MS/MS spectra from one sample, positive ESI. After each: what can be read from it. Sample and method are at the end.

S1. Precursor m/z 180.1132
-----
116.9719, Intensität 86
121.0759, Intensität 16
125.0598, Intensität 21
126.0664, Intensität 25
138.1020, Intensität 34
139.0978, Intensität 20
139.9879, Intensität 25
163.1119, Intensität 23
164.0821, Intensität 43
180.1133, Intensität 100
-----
Precursor loses C2H2O to 138.1020. Best ion formula, uncertain: C9H14N3O+. Eluted at 6.0 min.

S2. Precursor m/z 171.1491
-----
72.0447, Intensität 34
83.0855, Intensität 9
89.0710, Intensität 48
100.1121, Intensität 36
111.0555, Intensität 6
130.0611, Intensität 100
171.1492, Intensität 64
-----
C9H19N2O+; most likely C9H18N2O as [M+H]+. No structure assigned. Eluted at 5.7 min.

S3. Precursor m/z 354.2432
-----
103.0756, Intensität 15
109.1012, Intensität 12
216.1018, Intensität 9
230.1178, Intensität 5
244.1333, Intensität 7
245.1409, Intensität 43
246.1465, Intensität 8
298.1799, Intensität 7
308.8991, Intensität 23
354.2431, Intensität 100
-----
Best ion formula, uncertain: C23H32NO2+. Eluted at 5.7 min.

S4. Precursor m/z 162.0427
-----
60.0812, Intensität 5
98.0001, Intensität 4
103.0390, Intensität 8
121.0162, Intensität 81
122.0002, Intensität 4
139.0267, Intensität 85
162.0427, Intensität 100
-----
Reads as calcium adduct ion (CaC2H10N4O2+). Eluted at 6.0 min.

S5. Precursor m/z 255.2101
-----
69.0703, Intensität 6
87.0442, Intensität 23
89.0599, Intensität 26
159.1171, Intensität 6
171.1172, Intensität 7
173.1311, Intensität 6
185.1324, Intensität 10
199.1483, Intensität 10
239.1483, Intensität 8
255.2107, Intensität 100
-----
Precursor loses C4H8 to 199.1483. Best ion formula, uncertain: C19H27+. This scan alone may not settle the call. Eluted at 6.0 min.

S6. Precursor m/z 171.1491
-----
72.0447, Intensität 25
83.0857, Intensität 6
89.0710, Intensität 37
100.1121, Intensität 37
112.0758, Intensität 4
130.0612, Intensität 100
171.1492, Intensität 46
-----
C9H19N2O+; most likely C9H18N2O as [M+H]+. No structure assigned. Eluted at 6.1 min.

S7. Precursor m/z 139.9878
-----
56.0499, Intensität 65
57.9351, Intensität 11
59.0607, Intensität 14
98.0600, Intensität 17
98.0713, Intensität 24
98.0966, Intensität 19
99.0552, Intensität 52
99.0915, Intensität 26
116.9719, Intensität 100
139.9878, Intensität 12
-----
Not annotated. Eluted at 6.0 min.

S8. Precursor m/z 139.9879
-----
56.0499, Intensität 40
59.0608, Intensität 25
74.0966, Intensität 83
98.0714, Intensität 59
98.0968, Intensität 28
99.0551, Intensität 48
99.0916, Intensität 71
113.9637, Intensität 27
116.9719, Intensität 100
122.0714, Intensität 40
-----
No annotation. Eluted at 5.7 min.

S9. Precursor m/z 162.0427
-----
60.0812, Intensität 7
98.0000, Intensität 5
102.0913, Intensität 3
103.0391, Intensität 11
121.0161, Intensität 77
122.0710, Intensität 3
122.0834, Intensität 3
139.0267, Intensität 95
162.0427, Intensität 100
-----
Reads as calcium adduct ion (CaC2H10N4O2+). Eluted at 5.8 min.

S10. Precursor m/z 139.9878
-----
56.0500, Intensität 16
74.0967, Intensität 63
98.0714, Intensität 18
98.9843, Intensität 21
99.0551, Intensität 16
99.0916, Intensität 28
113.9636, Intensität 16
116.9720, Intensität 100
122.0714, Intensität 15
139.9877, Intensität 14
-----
Likely inorganic or metal-containing ion. This scan alone may not settle the call. Eluted at 5.3 min.

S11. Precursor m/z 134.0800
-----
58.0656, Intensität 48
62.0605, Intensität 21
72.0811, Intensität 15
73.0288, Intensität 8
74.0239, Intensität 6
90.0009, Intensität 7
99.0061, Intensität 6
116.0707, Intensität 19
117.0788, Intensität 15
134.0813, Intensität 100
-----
Precursor loses H2O to 116.0707. Small ions: 116.0707 C5H10NO2+, 62.0605 C2H8NO+, 58.0656 C3H8N+. Eluted at 5.9 min.

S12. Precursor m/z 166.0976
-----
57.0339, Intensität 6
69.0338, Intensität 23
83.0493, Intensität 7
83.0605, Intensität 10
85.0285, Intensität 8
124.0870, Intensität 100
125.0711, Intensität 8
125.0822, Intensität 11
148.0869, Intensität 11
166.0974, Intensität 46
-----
Precursor loses H2O to 148.0869, C2H2O to 124.0870. C8H12N3O+; most likely C8H11N3O as [M+H]+. No structure assigned. Eluted at 5.3 min.

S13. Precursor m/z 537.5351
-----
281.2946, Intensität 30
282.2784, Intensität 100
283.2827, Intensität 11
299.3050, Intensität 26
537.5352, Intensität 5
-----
Tentatively N-[2-(hexadecanoylamino)ethyl]hexadecanamide, CCCCCCCCCCCCCCCC(=O)NCCNC(=O)CCCCCCCCCCCCCCC or a related isomer (C34H68N2O2, [M+H]+). Likely class: Fatty Acyls. Eluted at 5.6 min.
Candidates for C34H68N2O2 [M+H]+, with the chance of each: N-[2-(hexadecanoylamino)ethyl]hexadecanamide, CCCCCCCCCCCCCCCC(=O)NCCNC(=O)CCCCCCCCCCCCCCC, p=68% | something else, p=32%

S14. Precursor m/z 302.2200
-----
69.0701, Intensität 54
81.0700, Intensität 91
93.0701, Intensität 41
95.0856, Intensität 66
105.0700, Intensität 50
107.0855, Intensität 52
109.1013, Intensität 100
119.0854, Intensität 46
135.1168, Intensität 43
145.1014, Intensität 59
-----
Small ions: 109.1013 C8H13+, 95.0856 C7H11+, 81.0700 C6H9+. Tentative formulas, best first: C16H29N3NaO+, score 0.08. Eluted at 5.8 min.

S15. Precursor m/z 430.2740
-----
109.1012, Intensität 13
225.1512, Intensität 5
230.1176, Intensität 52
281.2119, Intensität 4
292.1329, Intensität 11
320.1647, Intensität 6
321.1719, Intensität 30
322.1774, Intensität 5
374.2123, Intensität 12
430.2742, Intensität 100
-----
Precursor loses C4H8 to 374.2123. Small ions: 109.1012 C8H13+. Tentative formulas, best first: C29H36NO2+, score 0.79. Eluted at 5.6 min.

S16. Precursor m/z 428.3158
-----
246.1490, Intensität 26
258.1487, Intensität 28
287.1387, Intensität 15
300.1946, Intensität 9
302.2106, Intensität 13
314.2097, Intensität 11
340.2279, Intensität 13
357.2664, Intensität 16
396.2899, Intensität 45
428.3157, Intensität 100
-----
Precursor loses CH4O to 396.2899. Main product ions: 396.2899 C26H38NO2+, 340.2279 C22H30NO2+, 258.1487 C16H20NO2+, 246.1490 C15H20NO2+. C27H42NO3+; most likely C27H41NO3 as [M+H]+. No structure assigned. Eluted at 5.7 min.

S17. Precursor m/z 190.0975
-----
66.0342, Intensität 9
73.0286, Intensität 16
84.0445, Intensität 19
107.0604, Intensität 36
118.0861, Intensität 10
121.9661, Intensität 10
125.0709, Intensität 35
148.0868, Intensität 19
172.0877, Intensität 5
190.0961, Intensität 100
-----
Precursor loses H2O to 172.0877, C2H2O to 148.0868. C10H12N3O+; most likely C10H11N3O as [M+H]+. No structure assigned. Eluted at 5.9 min.
Candidates for C10H11N3O [M+H]+, with the chance of each: Cc1cc(C)n2c(=O)cc(C)nc2n1 (in silico), p=12% | something else, p=88%

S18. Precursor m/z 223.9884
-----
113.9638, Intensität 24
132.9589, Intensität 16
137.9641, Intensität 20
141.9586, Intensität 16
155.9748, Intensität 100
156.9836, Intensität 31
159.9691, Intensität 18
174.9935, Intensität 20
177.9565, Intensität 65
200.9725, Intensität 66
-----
Likely inorganic or metal-containing ion. Eluted at 5.7 min.

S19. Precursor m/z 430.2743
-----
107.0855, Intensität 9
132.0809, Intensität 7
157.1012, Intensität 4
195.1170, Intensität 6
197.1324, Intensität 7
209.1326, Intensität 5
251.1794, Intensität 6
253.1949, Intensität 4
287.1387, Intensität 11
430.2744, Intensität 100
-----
Small ions: 157.1012 C12H13+, 132.0809 C9H10N+, 107.0855 C8H11+. Eluted at 5.4 min.

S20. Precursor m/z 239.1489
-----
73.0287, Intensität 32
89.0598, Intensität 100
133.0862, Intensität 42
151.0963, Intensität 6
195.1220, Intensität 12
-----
Assigned ions: 195.1220 C8H19O5+, 151.0963 C6H15O4+, 133.0862 C6H13O3+, 89.0598 C4H9O2+, 73.0287 C3H5O2+. [M+H]+ of C10H22O6, probably pentaethylene glycol, OCCOCCOCCOCCOCCO. Likely class: Organooxygen compounds. Eluted at 6.1 min.
Candidates for C10H22O6 [M+H]+, with the chance of each: pentaethylene glycol, OCCOCCOCCOCCOCCO, p=88% | something else, p=12%

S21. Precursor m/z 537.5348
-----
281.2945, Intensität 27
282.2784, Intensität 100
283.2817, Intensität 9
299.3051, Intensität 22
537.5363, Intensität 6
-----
Peaks explained: 282.2784 C18H36NO+, 281.2945 C18H37N2+. Tentatively N-[2-(hexadecanoylamino)ethyl]hexadecanamide, CCCCCCCCCCCCCCCC(=O)NCCNC(=O)CCCCCCCCCCCCCCC or a related isomer (C34H68N2O2, [M+H]+). Likely class: Fatty Acyls. Eluted at 5.8 min.
Candidates for C34H68N2O2 [M+H]+, with the chance of each: N-[2-(hexadecanoylamino)ethyl]hexadecanamide, CCCCCCCCCCCCCCCC(=O)NCCNC(=O)CCCCCCCCCCCCCCC, p=68% | something else, p=32%

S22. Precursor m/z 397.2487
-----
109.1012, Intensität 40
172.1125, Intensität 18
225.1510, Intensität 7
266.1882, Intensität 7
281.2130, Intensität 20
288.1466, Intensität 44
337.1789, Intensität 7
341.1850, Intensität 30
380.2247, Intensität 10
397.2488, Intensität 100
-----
Tentative formulas, best first: C24H33N2O3+, score 0.83. The first would be C24H32N2O3 as [M+H]+. Under C24H33N2O3+: assigned ions: 341.1850 C20H25N2O3+, 337.1789 C22H25O3+, 172.1125 C12H14N+, 109.1012 C8H13+. Eluted at 6.0 min.

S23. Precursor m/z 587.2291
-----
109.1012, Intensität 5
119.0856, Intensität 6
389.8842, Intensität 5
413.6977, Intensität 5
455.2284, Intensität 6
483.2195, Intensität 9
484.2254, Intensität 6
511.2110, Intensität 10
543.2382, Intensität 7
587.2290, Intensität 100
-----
Best ion formula, uncertain: C35H31N4O5+. This scan alone may not settle the call. Eluted at 5.8 min.

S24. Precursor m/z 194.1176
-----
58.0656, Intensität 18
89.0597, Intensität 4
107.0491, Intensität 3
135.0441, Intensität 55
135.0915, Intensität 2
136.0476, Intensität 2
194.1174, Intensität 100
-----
Precursor loses C3H9N to 135.0441. C11H16NO2+; most likely C11H16NO2 as [M]+. No structure assigned. Eluted at 5.3 min.
Candidates for C11H16NO2 [M]+, with the chance of each: (4-carboxyphenyl)methyl-trimethylazanium, C[N+](C)(C)Cc1ccc(C(=O)O)cc1, p=57% | (3-carboxyphenyl)methyl-trimethylazanium, C[N+](C)(C)Cc1cccc(C(=O)O)c1, p=6% | something else, p=37%

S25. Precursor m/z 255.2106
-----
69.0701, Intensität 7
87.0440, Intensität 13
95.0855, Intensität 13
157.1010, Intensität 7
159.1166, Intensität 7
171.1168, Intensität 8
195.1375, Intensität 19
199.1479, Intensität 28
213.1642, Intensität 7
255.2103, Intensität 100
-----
Precursor loses C3H6 to 213.1642, C4H8 to 199.1479. Best ion formula, uncertain: C19H27+. Eluted at 5.4 min.

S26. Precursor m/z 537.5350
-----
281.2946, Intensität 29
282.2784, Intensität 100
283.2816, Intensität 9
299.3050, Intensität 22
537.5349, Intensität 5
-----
Fragment formulas: 299.3050 C18H39N2O+, 282.2784 C18H36NO+, 281.2946 C18H37N2+. Tentatively N-[2-(hexadecanoylamino)ethyl]hexadecanamide, CCCCCCCCCCCCCCCC(=O)NCCNC(=O)CCCCCCCCCCCCCCC or a related isomer (C34H68N2O2, [M+H]+). Likely class: Fatty Acyls. Eluted at 5.4 min.
Candidates for C34H68N2O2 [M+H]+, with the chance of each: N-[2-(hexadecanoylamino)ethyl]hexadecanamide, CCCCCCCCCCCCCCCC(=O)NCCNC(=O)CCCCCCCCCCCCCCC, p=68% | something else, p=32%

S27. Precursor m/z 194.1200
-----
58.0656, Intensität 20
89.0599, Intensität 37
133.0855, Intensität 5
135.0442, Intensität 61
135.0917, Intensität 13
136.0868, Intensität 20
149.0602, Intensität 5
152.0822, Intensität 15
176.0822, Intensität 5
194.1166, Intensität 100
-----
C11H16NO2+; most likely C11H15NO2 as [M+H]+. No structure assigned. Eluted at 6.1 min.

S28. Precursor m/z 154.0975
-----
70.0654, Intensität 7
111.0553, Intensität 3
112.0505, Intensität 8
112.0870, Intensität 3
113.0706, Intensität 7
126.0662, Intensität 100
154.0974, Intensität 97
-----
Precursor loses C2H4 to 126.0662. C7H12N3O+; most likely C7H11N3O as [M+H]+. No structure assigned. Eluted at 6.1 min.
Candidates for C7H11N3O [M+H]+, with the chance of each: N-Acetylhistamine, CC(=O)NCCc1c[nH]cn1, p=22% | something else, p=78%

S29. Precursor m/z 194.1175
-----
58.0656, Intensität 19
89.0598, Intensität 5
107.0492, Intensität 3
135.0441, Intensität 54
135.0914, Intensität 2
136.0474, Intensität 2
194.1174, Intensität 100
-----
Precursor loses C3H9N to 135.0441. C11H16NO2+; most likely C11H16NO2 as [M]+. No structure assigned. Eluted at 5.5 min.
Candidates for C11H16NO2 [M]+, with the chance of each: (4-carboxyphenyl)methyl-trimethylazanium, C[N+](C)(C)Cc1ccc(C(=O)O)cc1, p=57% | (3-carboxyphenyl)methyl-trimethylazanium, C[N+](C)(C)Cc1cccc(C(=O)O)c1, p=6% | something else, p=37%

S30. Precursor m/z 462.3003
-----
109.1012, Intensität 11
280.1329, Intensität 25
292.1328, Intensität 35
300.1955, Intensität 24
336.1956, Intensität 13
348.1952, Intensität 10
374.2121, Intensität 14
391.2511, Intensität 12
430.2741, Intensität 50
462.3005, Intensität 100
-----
Precursor loses CH4O to 430.2741. Best ion formula, uncertain: C30H40NO3+. Eluted at 5.5 min.

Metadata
Source given for the study: environmental samples
MS platform: Q Exactive
Preparation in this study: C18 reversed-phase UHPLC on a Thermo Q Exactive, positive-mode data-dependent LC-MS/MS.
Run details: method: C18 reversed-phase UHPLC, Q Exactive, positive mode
Data set: EMP 500 Metabolomics
Accession: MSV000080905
